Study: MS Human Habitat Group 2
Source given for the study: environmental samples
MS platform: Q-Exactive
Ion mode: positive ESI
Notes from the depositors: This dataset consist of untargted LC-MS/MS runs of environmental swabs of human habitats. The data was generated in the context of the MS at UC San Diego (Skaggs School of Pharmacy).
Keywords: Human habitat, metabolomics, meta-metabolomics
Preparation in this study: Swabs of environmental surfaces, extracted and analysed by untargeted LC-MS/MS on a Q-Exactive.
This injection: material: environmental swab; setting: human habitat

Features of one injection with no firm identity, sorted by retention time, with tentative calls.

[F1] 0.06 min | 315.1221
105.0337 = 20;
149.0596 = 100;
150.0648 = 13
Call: [M+H]+ of C18H18O5; probably Diethylene glycol dibenzoate, O=C(OCCOCCOC(=O)c1ccccc1)c1ccccc1 or a near isomer.
Peak formulas, by exact mass: 105.0337 C7H5O+; 149.0596 C9H9O2+ (loss of C9H10O3)
Candidates for C18H18O5 [M+H]+, with the chance of each: Diethylene glycol dibenzoate, O=C(OCCOCCOC(=O)c1ccccc1)c1ccccc1, p=0.42; none of these, p=0.58

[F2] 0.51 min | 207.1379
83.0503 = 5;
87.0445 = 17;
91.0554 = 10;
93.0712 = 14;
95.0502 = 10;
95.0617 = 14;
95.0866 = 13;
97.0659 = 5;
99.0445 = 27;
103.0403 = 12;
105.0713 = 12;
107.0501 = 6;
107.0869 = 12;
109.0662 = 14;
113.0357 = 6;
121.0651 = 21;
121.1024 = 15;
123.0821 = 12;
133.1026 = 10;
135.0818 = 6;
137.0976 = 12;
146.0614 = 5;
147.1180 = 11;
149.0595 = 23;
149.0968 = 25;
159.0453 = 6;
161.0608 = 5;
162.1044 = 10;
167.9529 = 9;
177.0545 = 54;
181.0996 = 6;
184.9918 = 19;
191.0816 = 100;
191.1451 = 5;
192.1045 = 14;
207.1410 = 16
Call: Tentative composition C13H19O2+.

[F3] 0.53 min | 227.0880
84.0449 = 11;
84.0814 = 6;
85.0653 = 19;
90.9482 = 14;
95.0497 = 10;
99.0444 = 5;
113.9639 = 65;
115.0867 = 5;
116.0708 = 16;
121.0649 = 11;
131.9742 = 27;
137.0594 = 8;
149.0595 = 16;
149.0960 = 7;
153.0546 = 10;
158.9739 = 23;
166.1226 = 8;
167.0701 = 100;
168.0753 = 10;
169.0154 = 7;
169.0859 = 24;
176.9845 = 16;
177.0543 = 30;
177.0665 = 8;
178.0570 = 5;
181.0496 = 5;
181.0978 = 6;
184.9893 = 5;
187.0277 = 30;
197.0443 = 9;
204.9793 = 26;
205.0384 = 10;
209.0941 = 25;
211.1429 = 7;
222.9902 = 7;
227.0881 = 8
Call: Low-mass fragments fit 153.0546 C8H9O3+, 99.0444 C5H7O2+, 85.0653 C5H9O+.

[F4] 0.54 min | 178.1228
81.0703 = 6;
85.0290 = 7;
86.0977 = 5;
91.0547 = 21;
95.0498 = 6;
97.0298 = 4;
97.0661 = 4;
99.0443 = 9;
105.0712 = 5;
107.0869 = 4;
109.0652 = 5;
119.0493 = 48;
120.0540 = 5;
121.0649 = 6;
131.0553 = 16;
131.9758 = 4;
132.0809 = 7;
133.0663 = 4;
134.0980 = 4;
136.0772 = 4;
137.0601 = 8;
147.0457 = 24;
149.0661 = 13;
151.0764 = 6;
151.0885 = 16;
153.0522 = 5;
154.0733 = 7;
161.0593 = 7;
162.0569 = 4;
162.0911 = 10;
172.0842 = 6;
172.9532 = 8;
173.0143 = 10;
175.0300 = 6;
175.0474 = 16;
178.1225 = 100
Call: Likely formula C11H15NO ([M+H]+, ion C11H16NO+).

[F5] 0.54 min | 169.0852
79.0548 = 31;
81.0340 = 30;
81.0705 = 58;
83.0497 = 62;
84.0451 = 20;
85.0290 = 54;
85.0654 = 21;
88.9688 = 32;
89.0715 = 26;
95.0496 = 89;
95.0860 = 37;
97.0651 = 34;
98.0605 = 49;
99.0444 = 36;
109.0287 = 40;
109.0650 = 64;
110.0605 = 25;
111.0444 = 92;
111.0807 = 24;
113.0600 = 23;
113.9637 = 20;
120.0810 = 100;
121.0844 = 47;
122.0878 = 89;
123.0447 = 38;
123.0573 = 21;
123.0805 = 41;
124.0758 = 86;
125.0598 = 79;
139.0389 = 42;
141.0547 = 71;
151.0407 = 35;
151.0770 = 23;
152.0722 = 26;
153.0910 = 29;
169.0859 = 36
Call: Precursor loses C2H4 to 141.0547, C2H4O2 to 109.0650, C2H2O3 to 95.0860. Low-mass fragments fit 141.0547 C7H9O3+, 139.0389 C7H7O3+, 125.0598 C7H9O2+, 124.0758 C7H10NO+, 123.0447 C7H7O2+, 120.0810 C8H10N+, 113.0600 C6H9O2+, 111.0807 C7H11O+, 111.0444 C6H7O2+, 110.0605 C6H8NO+, 109.0650 C7H9O+, 109.0287 C6H5O2+, 99.0444 C5H7O2+, 98.0605 C5H8NO+, 97.0651 C6H9O+, 95.0860 C7H11+, 95.0496 C6H7O+, 89.0715 C3H9N2O+, 85.0654 C5H9O+, 85.0290 C4H5O2+, 83.0497 C5H7O+, 81.0705 C6H9+, 81.0340 C5H5O+, 79.0548 C6H7+. Often a marker: 120.0810 (phenylalanine immonium); isomers are possible.

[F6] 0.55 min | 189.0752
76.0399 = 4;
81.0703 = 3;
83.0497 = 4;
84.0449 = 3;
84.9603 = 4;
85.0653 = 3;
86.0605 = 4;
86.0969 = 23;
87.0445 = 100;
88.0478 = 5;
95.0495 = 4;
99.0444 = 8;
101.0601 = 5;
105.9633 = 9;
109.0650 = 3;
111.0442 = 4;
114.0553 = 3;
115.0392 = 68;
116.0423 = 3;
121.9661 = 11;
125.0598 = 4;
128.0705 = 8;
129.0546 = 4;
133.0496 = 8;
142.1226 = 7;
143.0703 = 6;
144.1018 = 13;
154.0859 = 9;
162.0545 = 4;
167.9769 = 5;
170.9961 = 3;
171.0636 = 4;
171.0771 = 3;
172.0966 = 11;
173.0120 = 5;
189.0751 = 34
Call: Low-mass fragments fit 143.0703 C7H11O3+, 128.0705 C6H10NO2+, 115.0392 C5H7O3+, 99.0444 C5H7O2+, 87.0445 C4H7O2+.

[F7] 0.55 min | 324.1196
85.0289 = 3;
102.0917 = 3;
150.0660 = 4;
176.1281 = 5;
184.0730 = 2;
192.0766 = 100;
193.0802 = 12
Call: Precursor loses C5H8O4 to 192.0766. Ranked ion formulas (unconfirmed): C14H18N3O6+ 0.31.

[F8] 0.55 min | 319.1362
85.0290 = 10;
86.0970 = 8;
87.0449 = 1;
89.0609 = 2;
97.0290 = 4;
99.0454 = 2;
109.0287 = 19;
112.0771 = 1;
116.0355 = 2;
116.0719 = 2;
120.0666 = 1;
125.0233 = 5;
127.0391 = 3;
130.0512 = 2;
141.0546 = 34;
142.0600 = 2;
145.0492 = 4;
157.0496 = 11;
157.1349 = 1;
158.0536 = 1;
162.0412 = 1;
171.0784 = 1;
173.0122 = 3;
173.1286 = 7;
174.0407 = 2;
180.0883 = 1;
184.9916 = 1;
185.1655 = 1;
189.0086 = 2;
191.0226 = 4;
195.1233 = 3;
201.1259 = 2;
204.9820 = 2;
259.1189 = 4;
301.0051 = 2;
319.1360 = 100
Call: Low-mass fragments fit 173.1286 C8H17N2O2+, 141.0546 C7H9O3+, 127.0391 C6H7O3+, 125.0233 C6H5O3+, 109.0287 C6H5O2+, 97.0290 C5H5O2+, 86.0970 C5H12N+, 85.0290 C4H5O2+. Often a marker: 86.0970 (leucine or isoleucine immonium); isomers are possible.

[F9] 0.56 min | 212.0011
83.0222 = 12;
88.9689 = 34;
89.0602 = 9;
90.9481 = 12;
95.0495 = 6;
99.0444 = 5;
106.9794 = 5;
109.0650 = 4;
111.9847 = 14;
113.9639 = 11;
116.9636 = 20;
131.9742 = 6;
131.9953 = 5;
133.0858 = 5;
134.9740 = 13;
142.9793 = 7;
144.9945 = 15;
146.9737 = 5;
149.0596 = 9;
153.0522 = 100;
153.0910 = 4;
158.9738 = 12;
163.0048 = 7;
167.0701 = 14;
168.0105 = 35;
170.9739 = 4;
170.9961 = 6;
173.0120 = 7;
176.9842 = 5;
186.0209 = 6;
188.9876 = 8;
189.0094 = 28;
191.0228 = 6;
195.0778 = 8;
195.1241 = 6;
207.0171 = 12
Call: Probably not a sample metabolite as such: iron adduct ion, FeC7H10NO3+.

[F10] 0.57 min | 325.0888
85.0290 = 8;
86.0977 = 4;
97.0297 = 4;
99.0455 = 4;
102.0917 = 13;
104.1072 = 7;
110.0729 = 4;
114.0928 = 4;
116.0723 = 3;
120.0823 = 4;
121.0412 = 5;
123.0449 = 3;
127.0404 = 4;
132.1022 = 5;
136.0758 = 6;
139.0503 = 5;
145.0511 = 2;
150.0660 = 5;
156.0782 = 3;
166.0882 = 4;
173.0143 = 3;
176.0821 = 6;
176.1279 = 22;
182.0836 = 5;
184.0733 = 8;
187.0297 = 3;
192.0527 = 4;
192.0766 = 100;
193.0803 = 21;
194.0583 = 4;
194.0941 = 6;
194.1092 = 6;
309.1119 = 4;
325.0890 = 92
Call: Tentative composition C13H18NaO8+. This scan alone may not settle the call.
Peak formulas, by exact mass: 85.0290 C4H5O2+; 325.0890 C13H18NaO8+ (precursor)

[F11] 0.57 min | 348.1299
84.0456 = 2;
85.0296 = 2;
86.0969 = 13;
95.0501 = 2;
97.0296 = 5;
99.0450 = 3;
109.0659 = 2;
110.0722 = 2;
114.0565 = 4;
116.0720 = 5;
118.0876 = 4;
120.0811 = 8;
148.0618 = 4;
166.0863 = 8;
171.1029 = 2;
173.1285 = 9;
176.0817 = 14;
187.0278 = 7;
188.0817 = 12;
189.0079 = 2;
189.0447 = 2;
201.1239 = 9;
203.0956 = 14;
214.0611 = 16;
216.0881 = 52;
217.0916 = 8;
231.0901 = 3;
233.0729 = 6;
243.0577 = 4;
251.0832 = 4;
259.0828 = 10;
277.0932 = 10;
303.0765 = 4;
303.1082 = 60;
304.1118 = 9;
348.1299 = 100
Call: [M+H]+ of C15H17N5O5; probably Kinetin Riboside, OCC1OC(n2cnc3c(NCc4ccco4)ncnc32)C(O)C1O or a near isomer.
Peak formulas, by exact mass: 86.0969 C5H12N+; 99.0450 C5H7O2+; 120.0811 C8H10N+; 148.0618 C6H6N5+; 166.0863 C9H12NO2+ (loss of C6H6N4O3); 176.0817 C9H10N3O+ (loss of C6H8N2O4); 188.0817 C10H10N3O+ (loss of C5H8N2O4); 214.0611 C11H8N3O2+ (loss of C4H10N2O3); 216.0881 C10H10N5O+ (loss of C5H8O4); 259.0828 C12H11N4O3+ (loss of C3H7NO2); 277.0932 C12H13N4O4+ (loss of C3H5NO); 303.1082 C14H15N4O4+ (loss of CH3NO); 348.1299 C15H18N5O5+ (precursor)
Candidates for C15H17N5O5 [M+H]+, with the chance of each: Kinetin Riboside, OCC1OC(n2cnc3c(NCc4ccco4)ncnc32)C(O)C1O, p=0.47; CC#Cc1nc(N)c2c(C(N)=O)cn(C3OC(CO)C(O)C3O)c2n1, p=0.06; none of these, p=0.47

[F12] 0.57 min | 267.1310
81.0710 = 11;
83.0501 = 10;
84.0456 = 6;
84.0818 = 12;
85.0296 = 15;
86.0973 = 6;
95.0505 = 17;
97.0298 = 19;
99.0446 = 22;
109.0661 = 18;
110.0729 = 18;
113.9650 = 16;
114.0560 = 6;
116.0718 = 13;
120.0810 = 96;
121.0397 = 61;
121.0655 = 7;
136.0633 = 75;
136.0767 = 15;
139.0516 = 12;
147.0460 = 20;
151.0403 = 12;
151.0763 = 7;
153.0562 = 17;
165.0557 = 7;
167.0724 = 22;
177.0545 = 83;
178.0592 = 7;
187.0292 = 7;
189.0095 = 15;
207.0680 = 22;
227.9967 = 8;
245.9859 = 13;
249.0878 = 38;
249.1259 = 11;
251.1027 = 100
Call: Low-mass fragments fit 99.0446 C5H7O2+.

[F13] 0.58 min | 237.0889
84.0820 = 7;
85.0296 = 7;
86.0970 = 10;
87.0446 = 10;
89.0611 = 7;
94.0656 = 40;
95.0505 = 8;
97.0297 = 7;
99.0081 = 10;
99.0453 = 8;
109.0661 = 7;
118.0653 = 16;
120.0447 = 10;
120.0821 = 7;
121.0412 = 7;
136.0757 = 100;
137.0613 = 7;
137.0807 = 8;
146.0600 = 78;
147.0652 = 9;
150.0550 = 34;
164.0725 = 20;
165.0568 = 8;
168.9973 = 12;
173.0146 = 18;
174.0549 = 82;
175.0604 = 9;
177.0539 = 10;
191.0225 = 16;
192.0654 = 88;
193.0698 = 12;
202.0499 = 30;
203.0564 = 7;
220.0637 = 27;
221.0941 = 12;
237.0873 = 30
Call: Probably not a sample metabolite as such: calcium adduct ion, CaC7H19NO5+.

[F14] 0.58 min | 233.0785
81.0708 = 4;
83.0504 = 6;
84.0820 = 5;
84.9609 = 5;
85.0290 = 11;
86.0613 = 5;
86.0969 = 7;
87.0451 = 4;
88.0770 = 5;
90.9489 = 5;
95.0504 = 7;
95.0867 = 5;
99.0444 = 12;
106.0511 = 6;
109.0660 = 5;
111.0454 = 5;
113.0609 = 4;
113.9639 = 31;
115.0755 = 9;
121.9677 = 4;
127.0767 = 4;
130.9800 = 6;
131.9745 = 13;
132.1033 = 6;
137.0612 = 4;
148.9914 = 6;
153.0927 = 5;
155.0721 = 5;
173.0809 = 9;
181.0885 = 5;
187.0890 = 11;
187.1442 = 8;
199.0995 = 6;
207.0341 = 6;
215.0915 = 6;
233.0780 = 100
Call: Low-mass fragments fit 115.0755 C6H11O2+, 99.0444 C5H7O2+, 86.0969 C5H12N+, 85.0290 C4H5O2+. Often a marker: 86.0969 (leucine or isoleucine immonium); isomers are possible.

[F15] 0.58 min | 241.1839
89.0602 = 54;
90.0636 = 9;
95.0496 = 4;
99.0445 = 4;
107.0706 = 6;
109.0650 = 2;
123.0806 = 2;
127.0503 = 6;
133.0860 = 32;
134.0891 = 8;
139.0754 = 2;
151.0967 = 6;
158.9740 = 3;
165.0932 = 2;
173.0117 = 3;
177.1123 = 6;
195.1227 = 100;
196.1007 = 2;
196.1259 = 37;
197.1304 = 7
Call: Unassigned.

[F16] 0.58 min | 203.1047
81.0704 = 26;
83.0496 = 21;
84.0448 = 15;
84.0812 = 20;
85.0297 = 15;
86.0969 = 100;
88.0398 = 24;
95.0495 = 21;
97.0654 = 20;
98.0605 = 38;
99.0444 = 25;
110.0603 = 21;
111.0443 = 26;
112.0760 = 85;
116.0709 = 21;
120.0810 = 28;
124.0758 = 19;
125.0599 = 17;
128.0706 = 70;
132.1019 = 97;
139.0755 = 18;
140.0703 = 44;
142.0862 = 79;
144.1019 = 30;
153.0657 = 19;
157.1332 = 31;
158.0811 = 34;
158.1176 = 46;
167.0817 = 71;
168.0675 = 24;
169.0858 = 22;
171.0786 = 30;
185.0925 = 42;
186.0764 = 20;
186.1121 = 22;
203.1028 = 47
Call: Precursor loses CH4O to 171.0786, H2O + NH3 to 168.0675. Low-mass fragments fit 132.1019 C6H14NO2+, 125.0599 C7H9O2+, 124.0758 C7H10NO+, 116.0709 C5H10NO2+, 112.0760 C6H10NO+, 111.0443 C6H7O2+, 110.0603 C6H8NO+, 99.0444 C5H7O2+, 98.0605 C5H8NO+, 97.0654 C6H9O+, 95.0495 C6H7O+, 88.0398 C3H6NO2+, 86.0969 C5H12N+, 84.0812 C5H10N+, 84.0448 C4H6NO+, 83.0496 C5H7O+, 81.0704 C6H9+. Often a marker: 86.0969 (leucine or isoleucine immonium), 84.0812 (lysine or pipecolate immonium); isomers are possible.
